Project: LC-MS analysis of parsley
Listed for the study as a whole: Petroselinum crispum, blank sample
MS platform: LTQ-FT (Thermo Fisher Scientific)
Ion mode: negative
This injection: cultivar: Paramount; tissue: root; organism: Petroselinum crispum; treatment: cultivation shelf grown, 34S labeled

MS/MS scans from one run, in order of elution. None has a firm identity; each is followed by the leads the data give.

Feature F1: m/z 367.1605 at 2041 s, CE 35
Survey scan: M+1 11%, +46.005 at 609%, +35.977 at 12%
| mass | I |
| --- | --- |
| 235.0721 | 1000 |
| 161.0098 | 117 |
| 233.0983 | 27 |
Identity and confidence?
Composition C15H27O10-; not identified further. This scan alone may not settle the call. Some main peaks are unassigned, so the spectrum may be mixed.

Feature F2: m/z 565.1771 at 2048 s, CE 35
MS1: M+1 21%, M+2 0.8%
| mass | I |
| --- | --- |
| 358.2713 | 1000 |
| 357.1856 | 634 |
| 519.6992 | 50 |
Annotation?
Composition C23H33O16-; not identified further. This scan alone may not settle the call. Some main peaks are unassigned, so the spectrum may be mixed.

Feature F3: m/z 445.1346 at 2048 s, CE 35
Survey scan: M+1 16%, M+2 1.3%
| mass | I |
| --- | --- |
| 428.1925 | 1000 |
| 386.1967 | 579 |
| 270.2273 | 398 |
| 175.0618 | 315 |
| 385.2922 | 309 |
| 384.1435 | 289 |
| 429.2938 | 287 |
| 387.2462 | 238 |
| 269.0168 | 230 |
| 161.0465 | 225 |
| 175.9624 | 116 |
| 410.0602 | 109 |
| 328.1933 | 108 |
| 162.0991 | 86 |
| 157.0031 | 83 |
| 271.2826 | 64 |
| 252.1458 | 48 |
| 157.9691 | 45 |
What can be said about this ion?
Composition C19H25O12-; not identified further. This scan alone may not settle the call. Some main peaks are unassigned, so the spectrum may be mixed.

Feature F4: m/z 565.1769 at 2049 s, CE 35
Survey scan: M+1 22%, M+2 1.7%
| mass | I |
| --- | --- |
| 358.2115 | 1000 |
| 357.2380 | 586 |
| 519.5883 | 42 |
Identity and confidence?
Composition C23H33O16-; not identified further. This scan alone may not settle the call.

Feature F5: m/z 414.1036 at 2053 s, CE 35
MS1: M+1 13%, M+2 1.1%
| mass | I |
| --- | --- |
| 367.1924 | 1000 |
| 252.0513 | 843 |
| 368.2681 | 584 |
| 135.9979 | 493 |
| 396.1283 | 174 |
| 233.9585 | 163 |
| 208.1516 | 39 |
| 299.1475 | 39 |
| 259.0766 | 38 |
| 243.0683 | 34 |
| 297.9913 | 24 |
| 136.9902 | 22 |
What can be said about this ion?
Composition C17H20NO11-; not identified further. This scan alone may not settle the call. Some main peaks are unassigned, so the spectrum may be mixed.

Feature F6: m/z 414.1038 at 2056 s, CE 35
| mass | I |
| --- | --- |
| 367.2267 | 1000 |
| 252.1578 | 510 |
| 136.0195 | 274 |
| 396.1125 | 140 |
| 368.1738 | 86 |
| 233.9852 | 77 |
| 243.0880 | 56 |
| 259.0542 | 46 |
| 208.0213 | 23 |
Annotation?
Composition C17H20NO11-; not identified further. This scan alone may not settle the call. Some main peaks are unassigned, so the spectrum may be mixed. The spectrum may be mixed.

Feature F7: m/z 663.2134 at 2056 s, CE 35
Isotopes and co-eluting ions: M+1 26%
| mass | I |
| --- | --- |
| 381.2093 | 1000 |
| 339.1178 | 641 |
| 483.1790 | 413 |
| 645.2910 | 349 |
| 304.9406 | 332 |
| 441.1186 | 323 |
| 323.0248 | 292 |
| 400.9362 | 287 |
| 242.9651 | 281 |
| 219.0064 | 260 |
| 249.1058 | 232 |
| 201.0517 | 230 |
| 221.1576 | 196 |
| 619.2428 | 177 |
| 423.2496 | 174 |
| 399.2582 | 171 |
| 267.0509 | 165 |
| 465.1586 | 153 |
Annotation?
Composition C28H39O18-; not identified further. This scan alone may not settle the call. Some main peaks are unassigned, so the spectrum may be mixed.

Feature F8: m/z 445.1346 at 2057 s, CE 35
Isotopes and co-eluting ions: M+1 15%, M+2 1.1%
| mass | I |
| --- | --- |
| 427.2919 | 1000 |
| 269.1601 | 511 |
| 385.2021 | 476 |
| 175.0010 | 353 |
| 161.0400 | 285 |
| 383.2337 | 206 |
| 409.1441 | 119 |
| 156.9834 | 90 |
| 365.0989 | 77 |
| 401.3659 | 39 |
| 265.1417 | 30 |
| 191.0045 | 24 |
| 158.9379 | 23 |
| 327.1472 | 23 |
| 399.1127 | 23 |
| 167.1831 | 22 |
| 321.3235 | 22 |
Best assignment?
Composition C19H25O12-; not identified further. This scan alone may not settle the call. Some main peaks are unassigned, so the spectrum may be mixed.

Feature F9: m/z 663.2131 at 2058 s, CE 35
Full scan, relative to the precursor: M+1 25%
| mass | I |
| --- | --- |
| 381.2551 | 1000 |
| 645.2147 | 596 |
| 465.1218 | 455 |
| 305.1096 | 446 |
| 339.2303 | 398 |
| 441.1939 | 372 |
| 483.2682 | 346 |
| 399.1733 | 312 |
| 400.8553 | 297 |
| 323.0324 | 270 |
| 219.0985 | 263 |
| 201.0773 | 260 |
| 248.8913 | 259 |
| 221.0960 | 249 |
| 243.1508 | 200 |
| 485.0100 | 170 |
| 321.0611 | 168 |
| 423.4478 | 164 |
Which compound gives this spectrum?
Composition C28H39O18-; not identified further. This scan alone may not settle the call. Some main peaks are unassigned, so the spectrum may be mixed.

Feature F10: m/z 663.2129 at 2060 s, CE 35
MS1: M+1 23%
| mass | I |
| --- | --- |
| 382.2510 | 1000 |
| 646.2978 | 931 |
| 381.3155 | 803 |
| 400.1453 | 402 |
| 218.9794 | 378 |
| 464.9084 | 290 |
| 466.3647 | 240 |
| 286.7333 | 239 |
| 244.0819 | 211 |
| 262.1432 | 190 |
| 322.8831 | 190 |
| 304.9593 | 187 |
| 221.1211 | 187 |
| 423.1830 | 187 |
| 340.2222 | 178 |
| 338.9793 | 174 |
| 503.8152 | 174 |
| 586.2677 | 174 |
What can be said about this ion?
Composition C28H39O18-; not identified further. This scan alone may not settle the call. Some main peaks are unassigned, so the spectrum may be mixed.

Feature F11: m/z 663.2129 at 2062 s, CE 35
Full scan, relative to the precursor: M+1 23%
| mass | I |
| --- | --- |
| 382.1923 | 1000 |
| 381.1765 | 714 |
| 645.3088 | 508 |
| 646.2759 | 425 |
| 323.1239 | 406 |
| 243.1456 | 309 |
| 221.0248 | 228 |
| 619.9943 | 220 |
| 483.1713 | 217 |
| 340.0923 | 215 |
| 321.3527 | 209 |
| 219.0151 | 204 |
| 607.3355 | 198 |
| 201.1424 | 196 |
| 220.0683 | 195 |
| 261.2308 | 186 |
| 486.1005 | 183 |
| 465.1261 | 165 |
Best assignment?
Composition C28H39O18-; not identified further. This scan alone may not settle the call. Some main peaks are unassigned, so the spectrum may be mixed.

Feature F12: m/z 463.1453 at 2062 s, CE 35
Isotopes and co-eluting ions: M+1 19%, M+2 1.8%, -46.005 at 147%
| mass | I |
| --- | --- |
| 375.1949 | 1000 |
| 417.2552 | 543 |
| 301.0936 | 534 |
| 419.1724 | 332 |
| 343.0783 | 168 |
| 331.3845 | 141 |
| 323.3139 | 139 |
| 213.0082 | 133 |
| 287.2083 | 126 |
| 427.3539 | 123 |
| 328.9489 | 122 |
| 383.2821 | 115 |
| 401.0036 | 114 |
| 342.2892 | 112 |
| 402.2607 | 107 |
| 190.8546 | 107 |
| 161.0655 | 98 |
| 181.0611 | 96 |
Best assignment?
Tentative composition C19H27O13-. Some main peaks are unassigned, so the spectrum may be mixed.

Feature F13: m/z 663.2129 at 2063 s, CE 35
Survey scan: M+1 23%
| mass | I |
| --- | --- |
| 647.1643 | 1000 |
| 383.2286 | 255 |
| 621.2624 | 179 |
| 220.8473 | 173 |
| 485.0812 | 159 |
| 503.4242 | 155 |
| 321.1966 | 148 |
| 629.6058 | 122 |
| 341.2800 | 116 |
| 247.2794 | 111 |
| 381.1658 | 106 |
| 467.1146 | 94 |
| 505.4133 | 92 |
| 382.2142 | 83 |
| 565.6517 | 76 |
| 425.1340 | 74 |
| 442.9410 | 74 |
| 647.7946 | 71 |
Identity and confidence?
Composition C28H39O18-; not identified further. This scan alone may not settle the call. Some main peaks are unassigned, so the spectrum may be mixed.

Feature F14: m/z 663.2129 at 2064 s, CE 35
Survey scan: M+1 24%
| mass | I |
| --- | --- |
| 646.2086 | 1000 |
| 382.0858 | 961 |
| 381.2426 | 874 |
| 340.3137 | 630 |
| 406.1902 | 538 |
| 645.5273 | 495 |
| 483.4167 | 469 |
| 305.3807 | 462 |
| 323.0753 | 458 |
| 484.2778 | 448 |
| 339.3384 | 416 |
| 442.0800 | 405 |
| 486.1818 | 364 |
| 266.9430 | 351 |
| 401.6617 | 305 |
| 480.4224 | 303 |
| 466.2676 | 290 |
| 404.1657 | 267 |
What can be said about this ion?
Composition C28H39O18-; not identified further. This scan alone may not settle the call. Some main peaks are unassigned, so the spectrum may be mixed.

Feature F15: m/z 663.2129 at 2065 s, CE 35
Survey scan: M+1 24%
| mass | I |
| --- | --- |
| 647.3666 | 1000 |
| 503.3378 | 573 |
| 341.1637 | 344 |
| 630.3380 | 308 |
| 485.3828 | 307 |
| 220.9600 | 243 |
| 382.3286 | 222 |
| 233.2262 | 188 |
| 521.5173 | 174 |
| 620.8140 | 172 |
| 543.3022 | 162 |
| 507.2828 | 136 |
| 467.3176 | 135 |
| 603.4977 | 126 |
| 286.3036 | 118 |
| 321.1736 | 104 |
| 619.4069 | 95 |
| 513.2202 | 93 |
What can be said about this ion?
Composition C28H39O18-; not identified further. This scan alone may not settle the call. Some main peaks are unassigned, so the spectrum may be mixed.

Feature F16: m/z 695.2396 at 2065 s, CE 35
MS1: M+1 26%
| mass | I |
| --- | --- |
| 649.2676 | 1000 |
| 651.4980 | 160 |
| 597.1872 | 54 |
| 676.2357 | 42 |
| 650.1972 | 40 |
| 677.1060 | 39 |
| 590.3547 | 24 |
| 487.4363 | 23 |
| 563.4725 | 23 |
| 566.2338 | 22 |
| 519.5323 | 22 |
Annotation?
Ranked ion formulas (unconfirmed): C40H37F2N2O5S- 0.13. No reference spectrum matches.

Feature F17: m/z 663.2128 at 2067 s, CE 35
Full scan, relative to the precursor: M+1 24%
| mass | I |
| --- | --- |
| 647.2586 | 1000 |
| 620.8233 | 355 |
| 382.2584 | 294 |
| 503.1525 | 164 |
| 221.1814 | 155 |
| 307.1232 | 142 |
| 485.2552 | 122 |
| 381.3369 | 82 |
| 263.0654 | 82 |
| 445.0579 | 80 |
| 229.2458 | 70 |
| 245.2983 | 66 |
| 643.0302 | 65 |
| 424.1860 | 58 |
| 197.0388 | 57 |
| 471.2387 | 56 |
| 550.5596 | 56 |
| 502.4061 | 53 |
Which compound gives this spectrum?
Composition C28H39O18-; not identified further. This scan alone may not settle the call. Some main peaks are unassigned, so the spectrum may be mixed.

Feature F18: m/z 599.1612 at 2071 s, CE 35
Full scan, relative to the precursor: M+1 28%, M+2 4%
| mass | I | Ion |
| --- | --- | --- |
| 299.1440 | 1000 | C22H19O- |
| 555.3166 | 459 |  |
| 581.4929 | 230 |  |
| 259.8733 | 99 |  |
| 579.2314 | 87 |  |
| 513.1163 | 78 |  |
| 553.1375 | 71 |  |
| 470.0187 | 68 |  |
| 479.4028 | 65 |  |
| 580.3871 | 64 |  |
| 447.4650 | 56 |  |
| 350.3116 | 51 |  |
| 439.2339 | 50 |  |
| 539.4075 | 39 |  |
| 345.3967 | 38 |  |
| 525.2693 | 37 |  |
| 233.9596 | 35 |  |
| 475.3256 | 33 |  |
Best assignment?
Tentative composition C26H31O16-. Estimated probability 0.57.

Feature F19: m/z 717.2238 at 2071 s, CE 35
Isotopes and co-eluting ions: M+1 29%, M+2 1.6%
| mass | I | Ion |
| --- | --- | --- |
| 299.0924 | 1000 | C17H15O5- |
| 417.1978 | 622 | C16H33O12- |
| 555.2410 | 181 |  |
| 655.2980 | 151 |  |
| 311.0611 | 137 | C10H15O11- |
| 554.4977 | 89 |  |
| 698.1744 | 79 |  |
| 539.2928 | 77 |  |
| 699.3705 | 68 |  |
| 540.4998 | 60 |  |
| 657.3391 | 50 |  |
| 556.2633 | 49 |  |
| 375.0493 | 47 |  |
| 672.2414 | 47 |  |
| 629.5486 | 45 |  |
| 640.8361 | 42 |  |
| 594.1766 | 40 |  |
| 667.6724 | 38 |  |
What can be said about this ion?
Tentative composition C31H41O19-. Estimated probability 0.59.

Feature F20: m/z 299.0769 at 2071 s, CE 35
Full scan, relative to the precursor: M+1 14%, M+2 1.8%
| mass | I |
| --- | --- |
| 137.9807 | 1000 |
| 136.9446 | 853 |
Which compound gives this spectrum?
Likely formula C13H16O8 ([M-H]-, ion C13H15O8-). This scan alone may not settle the call. Estimated probability 0.92.

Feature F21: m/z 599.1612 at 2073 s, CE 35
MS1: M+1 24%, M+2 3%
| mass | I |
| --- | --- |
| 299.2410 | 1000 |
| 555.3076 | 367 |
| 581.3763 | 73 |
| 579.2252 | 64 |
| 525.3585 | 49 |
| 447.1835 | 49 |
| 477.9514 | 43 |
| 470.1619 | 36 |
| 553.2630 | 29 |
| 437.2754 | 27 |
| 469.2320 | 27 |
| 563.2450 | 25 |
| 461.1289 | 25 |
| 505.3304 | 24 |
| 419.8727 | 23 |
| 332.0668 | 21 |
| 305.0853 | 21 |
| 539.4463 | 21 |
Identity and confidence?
Tentative composition C26H31O16-. This scan alone may not settle the call.

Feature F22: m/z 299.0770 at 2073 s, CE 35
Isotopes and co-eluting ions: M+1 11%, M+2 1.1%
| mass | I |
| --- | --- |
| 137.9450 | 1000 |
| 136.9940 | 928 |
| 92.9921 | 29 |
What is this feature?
Tentative composition C13H15O8-. May be an in-source fragment. Some main peaks are unassigned, so the spectrum may be mixed.

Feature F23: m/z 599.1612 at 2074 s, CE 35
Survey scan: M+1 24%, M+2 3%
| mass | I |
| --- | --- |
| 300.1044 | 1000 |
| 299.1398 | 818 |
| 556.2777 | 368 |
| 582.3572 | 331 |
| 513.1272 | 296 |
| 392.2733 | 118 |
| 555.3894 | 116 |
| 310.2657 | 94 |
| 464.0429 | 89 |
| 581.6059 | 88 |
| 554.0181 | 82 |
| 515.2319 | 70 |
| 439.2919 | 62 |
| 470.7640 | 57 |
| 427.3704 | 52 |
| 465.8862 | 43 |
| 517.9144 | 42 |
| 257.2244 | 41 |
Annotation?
Tentative composition C26H31O16-. This scan alone may not settle the call. Some main peaks are unassigned, so the spectrum may be mixed.

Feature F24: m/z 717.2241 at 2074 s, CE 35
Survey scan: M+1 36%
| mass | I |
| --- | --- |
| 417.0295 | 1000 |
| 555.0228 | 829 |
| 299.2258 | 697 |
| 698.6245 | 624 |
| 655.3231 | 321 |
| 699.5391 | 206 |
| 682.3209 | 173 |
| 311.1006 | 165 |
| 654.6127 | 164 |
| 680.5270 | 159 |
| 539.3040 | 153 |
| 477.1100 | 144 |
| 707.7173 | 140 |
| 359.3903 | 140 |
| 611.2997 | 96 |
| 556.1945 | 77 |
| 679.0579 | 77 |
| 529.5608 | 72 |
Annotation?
Tentative composition C31H41O19-. Some main peaks are unassigned, so the spectrum may be mixed.

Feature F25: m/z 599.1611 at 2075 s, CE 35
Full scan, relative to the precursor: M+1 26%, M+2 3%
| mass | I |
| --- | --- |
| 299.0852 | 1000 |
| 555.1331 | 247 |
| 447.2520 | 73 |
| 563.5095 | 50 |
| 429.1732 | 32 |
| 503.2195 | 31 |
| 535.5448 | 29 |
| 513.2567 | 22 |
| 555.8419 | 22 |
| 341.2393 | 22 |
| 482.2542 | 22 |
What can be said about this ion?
Tentative composition C26H31O16-. This scan alone may not settle the call.
